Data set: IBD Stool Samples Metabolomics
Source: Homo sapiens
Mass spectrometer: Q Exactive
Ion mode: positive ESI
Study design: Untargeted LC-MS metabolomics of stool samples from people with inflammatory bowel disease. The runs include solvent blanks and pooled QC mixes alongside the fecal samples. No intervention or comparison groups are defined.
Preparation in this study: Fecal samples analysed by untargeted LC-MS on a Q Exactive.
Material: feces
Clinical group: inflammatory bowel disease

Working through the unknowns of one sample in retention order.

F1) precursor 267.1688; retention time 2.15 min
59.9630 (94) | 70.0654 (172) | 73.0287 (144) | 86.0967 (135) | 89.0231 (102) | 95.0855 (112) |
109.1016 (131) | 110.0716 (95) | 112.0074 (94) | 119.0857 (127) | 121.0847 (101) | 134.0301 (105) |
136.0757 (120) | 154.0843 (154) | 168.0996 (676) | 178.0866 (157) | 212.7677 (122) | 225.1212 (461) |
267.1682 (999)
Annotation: C12H24N2NaO3+; most likely C12H24N2O3 as [M+Na]+. No structure assigned. A better scan would help confirm this. (p = 0.78).
Fragment ions: 267.1682 C12H24N2NaO3+ (precursor); 225.1212 C9H18N2NaO3+ loss of C3H6; 168.0996 C7H15NNaO2+ loss of C5H9NO; 154.0843 C6H13NNaO2+; 136.0757 C8H10NO+; 119.0857 C9H11+; 109.1016 C8H13+; 95.0855 C7H11+; 89.0231 C3H5O3+; 86.0967 C5H12N+; 73.0287 C3H5O2+; 70.0654 C4H8N+
Possible structures for C12H24N2O3 [M+Na]+ (probability): Isoleucylisoleucine, CCC(C)C(N)C(=O)NC(C(=O)O)C(C)CC 0.04; H-Ile-Leu-OH, CCC(C)C(N)C(=O)NC(CC(C)C)C(=O)O 0.03; Leucylleucine, CC(C)CC(N)C(=O)NC(CC(C)C)C(=O)O 0.03; none of these 0.90

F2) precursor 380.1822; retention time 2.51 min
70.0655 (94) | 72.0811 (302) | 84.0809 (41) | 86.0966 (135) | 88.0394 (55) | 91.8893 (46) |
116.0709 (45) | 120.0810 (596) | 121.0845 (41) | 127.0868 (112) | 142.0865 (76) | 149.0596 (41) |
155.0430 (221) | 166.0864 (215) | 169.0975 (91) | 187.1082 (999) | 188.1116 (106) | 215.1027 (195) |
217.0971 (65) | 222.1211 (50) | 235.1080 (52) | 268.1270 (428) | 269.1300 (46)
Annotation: Tentatively Asp-Val-Phe, CC(C)C(NC(=O)C(N)CC(=O)O)C(=O)NC(Cc1ccccc1)C(=O)O or a related isomer (C18H25N3O6, [M+H]+). (p = 0.52).
Fragment ions: 235.1080 C12H15N2O3+; 217.0971 C12H13N2O2+; 215.1027 C9H15N2O4+; 187.1082 C8H15N2O3+; 169.0975 C8H13N2O2+; 166.0864 C9H12NO2+; 149.0596 C9H9O2+; 142.0865 C7H12NO2+; 127.0868 C6H11N2O+; 120.0810 C8H10N+; 116.0709 C5H10NO2+; 88.0394 C3H6NO2+; 86.0966 C5H12N+; 84.0809 C5H10N+; 72.0811 C4H10N+; 70.0655 C4H8N+
Possible structures for C18H25N3O6 [M+H]+ (probability): Asp-Val-Phe, CC(C)C(NC(=O)C(N)CC(=O)O)C(=O)NC(Cc1ccccc1)C(=O)O 0.41; none of these 0.59

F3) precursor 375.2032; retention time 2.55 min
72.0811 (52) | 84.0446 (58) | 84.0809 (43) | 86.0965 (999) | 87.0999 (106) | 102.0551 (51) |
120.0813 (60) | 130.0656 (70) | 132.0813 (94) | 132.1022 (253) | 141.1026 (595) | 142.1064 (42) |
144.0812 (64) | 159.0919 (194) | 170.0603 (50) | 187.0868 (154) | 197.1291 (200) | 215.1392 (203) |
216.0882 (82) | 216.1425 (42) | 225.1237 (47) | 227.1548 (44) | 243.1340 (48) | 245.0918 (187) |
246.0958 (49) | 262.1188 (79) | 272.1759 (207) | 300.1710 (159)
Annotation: Tentatively CCC(C)C(N)C(=O)NC(Cc1c[nH]c2ccccc12)C(=O)NCC(=O)O or a related isomer (C19H26N4O4, [M+H]+). (p = 0.52).
Fragment ions: 300.1710 C17H22N3O2+ loss of C2H5NO2; 272.1759 C16H22N3O+; 262.1188 C13H16N3O3+; 245.0918 C13H13N2O3+; 243.1340 C11H19N2O4+; 227.1548 C15H19N2+; 225.1237 C11H17N2O3+; 215.1392 C10H19N2O3+; 197.1291 C10H17N2O2+; 187.0868 C11H11N2O+; 170.0603 C11H8NO+; 159.0919 C10H11N2+; 144.0812 C10H10N+; 141.1026 C7H13N2O+; 132.1022 C6H14NO2+; 132.0813 C9H10N+; 130.0656 C9H8N+; 120.0813 C8H10N+; 102.0551 C4H8NO2+; 86.0965 C5H12N+; 84.0809 C5H10N+; 84.0446 C4H6NO+; 72.0811 C4H10N+
Possible structures for C19H26N4O4 [M+H]+ (probability): CC(C)CC(N)C(=O)NC(Cc1c[nH]c2ccccc12)C(=O)NCC(=O)O 0.30; CCC(C)C(N)C(=O)NC(Cc1c[nH]c2ccccc12)C(=O)NCC(=O)O 0.08; none of these 0.62

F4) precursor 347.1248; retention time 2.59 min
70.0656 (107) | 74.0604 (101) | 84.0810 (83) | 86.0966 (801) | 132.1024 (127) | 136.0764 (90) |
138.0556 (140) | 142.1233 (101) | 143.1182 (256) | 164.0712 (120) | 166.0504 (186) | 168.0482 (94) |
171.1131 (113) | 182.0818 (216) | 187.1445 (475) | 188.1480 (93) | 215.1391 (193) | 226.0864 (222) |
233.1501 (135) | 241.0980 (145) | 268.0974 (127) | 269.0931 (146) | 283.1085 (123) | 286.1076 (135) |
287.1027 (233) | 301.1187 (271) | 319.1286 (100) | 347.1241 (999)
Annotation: Ion formula probably C17H19N2O6+. (p = 0.78).
Fragment ions: 347.1241 C17H19N2O6+ (precursor); 319.1286 C16H19N2O5+ loss of CO; 301.1187 C16H17N2O4+ loss of CH2O2; 287.1027 C15H15N2O4+ loss of C2H4O2; 286.1076 C16H16NO4+ loss of CH3NO2; 283.1085 C16H15N2O3+ loss of CH2O2 + H2O; 269.0931 C15H13N2O3+ loss of C2H6O3; 268.0974 C16H14NO3+ loss of CH5NO3; 241.0980 C14H13N2O2+; 226.0864 C14H12NO2+; 182.0818 C9H12NO3+; 166.0504 C8H8NO3+; 164.0712 C9H10NO2+; 138.0556 C7H8NO2+; 136.0764 C8H10NO+; 86.0966 C5H12N+; 84.0810 C5H10N+; 74.0604 C3H8NO+; 70.0656 C4H8N+

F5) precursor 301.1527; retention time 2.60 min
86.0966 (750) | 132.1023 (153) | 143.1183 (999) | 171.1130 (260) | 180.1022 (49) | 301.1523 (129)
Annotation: C15H22N2NaO3+; most likely C15H22N2O3 as [M+Na]+. No structure assigned. A better scan would help confirm this. (p = 0.91).
Fragment ions: 301.1523 C15H22N2NaO3+ (precursor); 180.1022 C10H14NO2+; 171.1130 C8H15N2O2+; 143.1183 C7H15N2O+; 132.1023 C6H14NO2+; 86.0966 C5H12N+

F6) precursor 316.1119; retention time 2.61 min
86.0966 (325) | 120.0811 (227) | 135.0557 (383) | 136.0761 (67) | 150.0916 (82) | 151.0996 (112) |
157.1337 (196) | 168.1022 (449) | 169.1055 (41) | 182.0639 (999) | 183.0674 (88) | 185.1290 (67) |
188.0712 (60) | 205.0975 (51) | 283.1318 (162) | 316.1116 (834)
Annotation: [M+H]+ of C16H17N3O2S, probably 5-O-Desmethyl Omeprazole Sulfide, COc1c(C)cnc(CSc2nc3ccc(O)cc3[nH]2)c1C. (p = 0.77).
Fragment ions: 316.1116 C16H18N3O2S+ (precursor); 283.1318 C16H17N3O2+•; 205.0975 C11H13N2O2+; 188.0712 C11H10NO2+; 182.0639 C9H12NOS+ (piece *SCc1ncc(C)c(OC)c1C); 168.1022 C9H14NO2+; 151.0996 C9H13NO+•; 150.0916 C9H12NO+ (piece *Cc1ncc(C)c(OC)c1C); 136.0761 C8H10NO+ (piece *c1ncc(C)c(OC)c1C); 135.0557 C7H7N2O+ (piece *c1nc2ccc(O)cc2[nH]1); 120.0811 C8H10N+; 86.0966 C5H12N+
Possible structures for C16H17N3O2S [M+H]+ (probability): 5-O-Desmethyl Omeprazole Sulfide, COc1c(C)cnc(CSc2nc3ccc(O)cc3[nH]2)c1C 0.77; none of these 0.23

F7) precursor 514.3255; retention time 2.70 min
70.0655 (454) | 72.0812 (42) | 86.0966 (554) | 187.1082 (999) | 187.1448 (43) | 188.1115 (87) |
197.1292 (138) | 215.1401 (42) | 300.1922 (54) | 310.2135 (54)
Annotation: Ion formula probably C24H44N5O7+. (p = 0.67).
Fragment ions: 310.2135 C16H28N3O3+; 300.1922 C14H26N3O4+; 215.1401 C10H19N2O3+; 197.1292 C10H17N2O2+; 187.1448 C9H19N2O2+; 187.1082 C8H15N2O3+; 86.0966 C5H12N+; 72.0812 C4H10N+; 70.0655 C4H8N+

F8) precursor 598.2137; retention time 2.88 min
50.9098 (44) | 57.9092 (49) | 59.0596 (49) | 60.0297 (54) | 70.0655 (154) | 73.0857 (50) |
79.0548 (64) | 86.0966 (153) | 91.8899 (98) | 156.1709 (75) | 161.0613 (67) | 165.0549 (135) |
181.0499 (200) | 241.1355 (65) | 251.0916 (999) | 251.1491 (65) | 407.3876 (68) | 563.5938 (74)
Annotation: Ion formula probably C27H36NO14+. (p = 0.86).
Fragment ions: 251.1491 C11H23O6+; 251.0916 C13H15O5+; 181.0499 C9H9O4+; 165.0549 C9H9O3+; 79.0548 C6H7+
